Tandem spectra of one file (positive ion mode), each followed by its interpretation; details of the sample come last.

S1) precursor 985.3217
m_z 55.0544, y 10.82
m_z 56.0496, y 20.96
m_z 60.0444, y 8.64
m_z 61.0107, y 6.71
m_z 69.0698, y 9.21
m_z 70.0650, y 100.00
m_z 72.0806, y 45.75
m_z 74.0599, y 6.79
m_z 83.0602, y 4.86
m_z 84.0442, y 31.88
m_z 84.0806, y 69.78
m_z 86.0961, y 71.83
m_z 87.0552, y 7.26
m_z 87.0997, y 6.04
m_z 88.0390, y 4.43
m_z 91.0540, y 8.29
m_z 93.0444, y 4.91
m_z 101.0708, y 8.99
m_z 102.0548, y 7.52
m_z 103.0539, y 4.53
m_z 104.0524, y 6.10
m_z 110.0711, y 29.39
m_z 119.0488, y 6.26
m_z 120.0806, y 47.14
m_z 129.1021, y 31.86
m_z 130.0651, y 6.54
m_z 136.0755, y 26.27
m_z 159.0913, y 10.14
By mass alone: 159.0913 C10H11N2+, 136.0755 C8H10NO+, 130.0651 C9H8N+, 129.1021 C6H13N2O+, 120.0806 C8H10N+, 110.0711 C5H8N3+, 102.0548 C4H8NO2+, 101.0708 C4H9N2O+, 91.0540 C7H7+, 87.0552 C3H7N2O+, 86.0961 C5H12N+, 84.0806 C5H10N+, 84.0442 C4H6NO+, 74.0599 C3H8NO+, 72.0806 C4H10N+, 70.0650 C4H8N+, 69.0698 C5H9+, 60.0444 C2H6NO+, 56.0496 C3H6N+, 55.0544 C4H7+. Often a marker: 136.0755 (tyrosine immonium), 120.0806 (phenylalanine immonium), 110.0711 (histidine immonium); isomers are possible. Formula: undetermined. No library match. Retention 5.2 min.

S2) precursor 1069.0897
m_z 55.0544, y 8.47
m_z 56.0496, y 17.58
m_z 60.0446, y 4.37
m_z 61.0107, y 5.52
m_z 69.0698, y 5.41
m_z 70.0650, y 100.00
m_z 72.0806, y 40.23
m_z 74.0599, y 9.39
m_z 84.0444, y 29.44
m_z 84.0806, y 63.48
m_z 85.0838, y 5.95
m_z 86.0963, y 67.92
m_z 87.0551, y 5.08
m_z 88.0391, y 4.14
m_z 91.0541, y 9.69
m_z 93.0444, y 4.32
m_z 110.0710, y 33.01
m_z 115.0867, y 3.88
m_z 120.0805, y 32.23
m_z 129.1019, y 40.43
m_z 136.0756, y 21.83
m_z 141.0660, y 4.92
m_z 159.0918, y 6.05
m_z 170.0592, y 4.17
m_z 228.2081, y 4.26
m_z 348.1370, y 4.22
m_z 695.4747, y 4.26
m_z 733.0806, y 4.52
By mass alone: 159.0918 C10H11N2+, 136.0756 C8H10NO+, 129.1019 C6H13N2O+, 120.0805 C8H10N+, 110.0710 C5H8N3+, 91.0541 C7H7+, 87.0551 C3H7N2O+, 86.0963 C5H12N+, 84.0806 C5H10N+, 84.0444 C4H6NO+, 74.0599 C3H8NO+, 72.0806 C4H10N+, 70.0650 C4H8N+, 69.0698 C5H9+, 56.0496 C3H6N+, 55.0544 C4H7+. Often a marker: 136.0756 (tyrosine immonium), 120.0805 (phenylalanine immonium), 110.0710 (histidine immonium); isomers are possible. Formula: undetermined. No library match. Retention 5.2 min.

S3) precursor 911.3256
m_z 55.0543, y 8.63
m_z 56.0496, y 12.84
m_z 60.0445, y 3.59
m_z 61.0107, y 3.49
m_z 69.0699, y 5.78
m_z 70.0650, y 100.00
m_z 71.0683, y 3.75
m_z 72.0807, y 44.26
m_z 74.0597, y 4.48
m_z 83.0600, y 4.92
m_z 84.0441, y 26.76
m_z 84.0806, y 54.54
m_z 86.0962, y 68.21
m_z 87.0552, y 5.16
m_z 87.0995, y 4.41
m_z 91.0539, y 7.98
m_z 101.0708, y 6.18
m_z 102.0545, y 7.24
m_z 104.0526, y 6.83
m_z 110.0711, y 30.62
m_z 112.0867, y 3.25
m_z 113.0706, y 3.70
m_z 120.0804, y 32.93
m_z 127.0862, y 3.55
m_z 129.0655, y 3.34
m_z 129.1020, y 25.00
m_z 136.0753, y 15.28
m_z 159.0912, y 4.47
By mass alone: 136.0753 C8H10NO+, 129.1020 C6H13N2O+, 120.0804 C8H10N+, 110.0711 C5H8N3+, 102.0545 C4H8NO2+, 101.0708 C4H9N2O+, 91.0539 C7H7+, 87.0552 C3H7N2O+, 86.0962 C5H12N+, 84.0806 C5H10N+, 84.0441 C4H6NO+, 72.0807 C4H10N+, 70.0650 C4H8N+, 69.0699 C5H9+, 56.0496 C3H6N+, 55.0543 C4H7+. Often a marker: 136.0753 (tyrosine immonium), 120.0804 (phenylalanine immonium), 110.0711 (histidine immonium); isomers are possible. Formula: undetermined. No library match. Retention 5.2 min.

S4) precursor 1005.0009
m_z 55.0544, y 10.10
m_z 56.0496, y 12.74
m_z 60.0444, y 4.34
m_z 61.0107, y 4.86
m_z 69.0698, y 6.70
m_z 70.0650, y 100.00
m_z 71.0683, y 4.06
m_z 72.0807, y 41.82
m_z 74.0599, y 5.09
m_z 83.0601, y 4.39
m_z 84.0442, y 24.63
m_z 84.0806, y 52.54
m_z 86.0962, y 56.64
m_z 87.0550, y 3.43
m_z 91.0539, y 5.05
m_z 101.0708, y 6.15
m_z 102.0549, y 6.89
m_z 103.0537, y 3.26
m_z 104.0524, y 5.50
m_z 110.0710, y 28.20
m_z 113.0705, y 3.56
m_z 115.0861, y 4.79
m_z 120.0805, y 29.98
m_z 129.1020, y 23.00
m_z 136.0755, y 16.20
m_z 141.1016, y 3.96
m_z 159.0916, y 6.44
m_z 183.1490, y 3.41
By mass alone: 159.0916 C10H11N2+, 136.0755 C8H10NO+, 129.1020 C6H13N2O+, 120.0805 C8H10N+, 110.0710 C5H8N3+, 102.0549 C4H8NO2+, 101.0708 C4H9N2O+, 91.0539 C7H7+, 86.0962 C5H12N+, 84.0806 C5H10N+, 84.0442 C4H6NO+, 74.0599 C3H8NO+, 72.0807 C4H10N+, 70.0650 C4H8N+, 69.0698 C5H9+, 56.0496 C3H6N+, 55.0544 C4H7+. Often a marker: 136.0755 (tyrosine immonium), 120.0805 (phenylalanine immonium), 110.0710 (histidine immonium); isomers are possible. Formula: undetermined. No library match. Retention 5.1 min.

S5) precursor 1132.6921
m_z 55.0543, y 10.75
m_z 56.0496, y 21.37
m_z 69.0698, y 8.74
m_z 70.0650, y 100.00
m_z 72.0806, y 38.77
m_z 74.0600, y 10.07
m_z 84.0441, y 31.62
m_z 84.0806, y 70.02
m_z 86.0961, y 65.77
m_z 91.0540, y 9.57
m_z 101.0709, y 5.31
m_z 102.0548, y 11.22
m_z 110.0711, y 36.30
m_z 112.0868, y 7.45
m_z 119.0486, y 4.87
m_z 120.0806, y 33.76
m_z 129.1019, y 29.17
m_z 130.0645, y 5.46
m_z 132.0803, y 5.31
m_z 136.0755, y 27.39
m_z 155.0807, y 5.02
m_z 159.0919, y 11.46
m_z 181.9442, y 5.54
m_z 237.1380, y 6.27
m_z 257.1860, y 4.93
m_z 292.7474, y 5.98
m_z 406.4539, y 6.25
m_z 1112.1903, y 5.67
By mass alone: 159.0919 C10H11N2+, 136.0755 C8H10NO+, 132.0803 C9H10N+, 130.0645 C9H8N+, 129.1019 C6H13N2O+, 120.0806 C8H10N+, 110.0711 C5H8N3+, 102.0548 C4H8NO2+, 101.0709 C4H9N2O+, 91.0540 C7H7+, 86.0961 C5H12N+, 84.0806 C5H10N+, 84.0441 C4H6NO+, 74.0600 C3H8NO+, 72.0806 C4H10N+, 70.0650 C4H8N+, 69.0698 C5H9+, 56.0496 C3H6N+, 55.0543 C4H7+. Often a marker: 136.0755 (tyrosine immonium), 120.0806 (phenylalanine immonium), 110.0711 (histidine immonium); isomers are possible. Formula: undetermined. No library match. Retention 5.1 min.

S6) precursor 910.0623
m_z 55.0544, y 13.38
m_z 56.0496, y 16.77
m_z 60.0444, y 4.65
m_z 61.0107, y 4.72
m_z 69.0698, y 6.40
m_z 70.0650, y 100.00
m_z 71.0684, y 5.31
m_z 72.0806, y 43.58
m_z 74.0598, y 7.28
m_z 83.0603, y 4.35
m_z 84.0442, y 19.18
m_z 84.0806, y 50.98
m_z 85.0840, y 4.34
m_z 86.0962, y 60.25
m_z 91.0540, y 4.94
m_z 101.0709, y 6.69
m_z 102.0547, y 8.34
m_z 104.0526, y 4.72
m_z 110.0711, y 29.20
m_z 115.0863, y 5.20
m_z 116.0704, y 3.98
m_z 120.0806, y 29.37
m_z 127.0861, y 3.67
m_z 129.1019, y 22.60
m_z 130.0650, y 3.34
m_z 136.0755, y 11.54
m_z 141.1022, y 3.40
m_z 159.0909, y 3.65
By mass alone: 136.0755 C8H10NO+, 129.1019 C6H13N2O+, 120.0806 C8H10N+, 115.0863 C5H11N2O+, 110.0711 C5H8N3+, 102.0547 C4H8NO2+, 101.0709 C4H9N2O+, 86.0962 C5H12N+, 84.0806 C5H10N+, 84.0442 C4H6NO+, 74.0598 C3H8NO+, 72.0806 C4H10N+, 70.0650 C4H8N+, 69.0698 C5H9+, 56.0496 C3H6N+, 55.0544 C4H7+. Often a marker: 120.0806 (phenylalanine immonium), 110.0711 (histidine immonium), 86.0962 (leucine or isoleucine immonium); isomers are possible. Formula: undetermined. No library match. Retention 5.1 min.

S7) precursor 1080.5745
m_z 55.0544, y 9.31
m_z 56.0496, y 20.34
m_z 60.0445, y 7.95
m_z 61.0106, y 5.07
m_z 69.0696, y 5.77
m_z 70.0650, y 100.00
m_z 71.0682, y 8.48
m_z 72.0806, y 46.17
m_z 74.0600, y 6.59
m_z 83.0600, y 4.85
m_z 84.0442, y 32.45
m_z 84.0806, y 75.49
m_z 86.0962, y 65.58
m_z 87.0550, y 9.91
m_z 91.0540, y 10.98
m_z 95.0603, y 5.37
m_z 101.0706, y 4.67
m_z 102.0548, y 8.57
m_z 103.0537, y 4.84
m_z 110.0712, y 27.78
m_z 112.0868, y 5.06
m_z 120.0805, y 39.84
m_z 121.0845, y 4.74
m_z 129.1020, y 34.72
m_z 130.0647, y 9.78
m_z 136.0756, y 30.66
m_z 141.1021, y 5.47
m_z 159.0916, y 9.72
By mass alone: 159.0916 C10H11N2+, 141.1021 C7H13N2O+, 136.0756 C8H10NO+, 130.0647 C9H8N+, 129.1020 C6H13N2O+, 120.0805 C8H10N+, 112.0868 C5H10N3+, 102.0548 C4H8NO2+, 95.0603 C5H7N2+, 91.0540 C7H7+, 87.0550 C3H7N2O+, 86.0962 C5H12N+, 84.0806 C5H10N+, 84.0442 C4H6NO+, 74.0600 C3H8NO+, 72.0806 C4H10N+, 70.0650 C4H8N+, 69.0696 C5H9+, 60.0445 C2H6NO+, 56.0496 C3H6N+, 55.0544 C4H7+. Often a marker: 136.0756 (tyrosine immonium), 120.0805 (phenylalanine immonium), 86.0962 (leucine or isoleucine immonium); isomers are possible. Formula: undetermined. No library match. Retention 5.1 min.

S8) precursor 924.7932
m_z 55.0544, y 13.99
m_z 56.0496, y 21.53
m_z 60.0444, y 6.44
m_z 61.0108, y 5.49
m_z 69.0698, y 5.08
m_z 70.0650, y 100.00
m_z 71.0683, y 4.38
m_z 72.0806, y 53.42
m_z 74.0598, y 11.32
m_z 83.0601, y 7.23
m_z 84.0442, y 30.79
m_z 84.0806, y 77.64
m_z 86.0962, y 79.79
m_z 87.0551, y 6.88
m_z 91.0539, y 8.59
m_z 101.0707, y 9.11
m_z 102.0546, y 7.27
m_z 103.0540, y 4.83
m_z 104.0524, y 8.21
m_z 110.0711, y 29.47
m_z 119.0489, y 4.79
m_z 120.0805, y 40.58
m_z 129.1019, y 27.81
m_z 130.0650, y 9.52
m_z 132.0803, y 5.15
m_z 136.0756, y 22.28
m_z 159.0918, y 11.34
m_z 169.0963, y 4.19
By mass alone: 159.0918 C10H11N2+, 136.0756 C8H10NO+, 132.0803 C9H10N+, 130.0650 C9H8N+, 129.1019 C6H13N2O+, 120.0805 C8H10N+, 110.0711 C5H8N3+, 102.0546 C4H8NO2+, 101.0707 C4H9N2O+, 91.0539 C7H7+, 87.0551 C3H7N2O+, 86.0962 C5H12N+, 84.0806 C5H10N+, 84.0442 C4H6NO+, 83.0601 C4H7N2+, 74.0598 C3H8NO+, 72.0806 C4H10N+, 70.0650 C4H8N+, 69.0698 C5H9+, 60.0444 C2H6NO+, 56.0496 C3H6N+, 55.0544 C4H7+. Often a marker: 136.0756 (tyrosine immonium), 120.0805 (phenylalanine immonium), 110.0711 (histidine immonium); isomers are possible. Formula: undetermined. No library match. Retention 5.1 min.

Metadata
Organism or sample type: Mus musculus
MS platform: Q Exactive
Run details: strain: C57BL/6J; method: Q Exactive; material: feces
Dataset: Hyperglycemic Gut Antibiotic Resilience
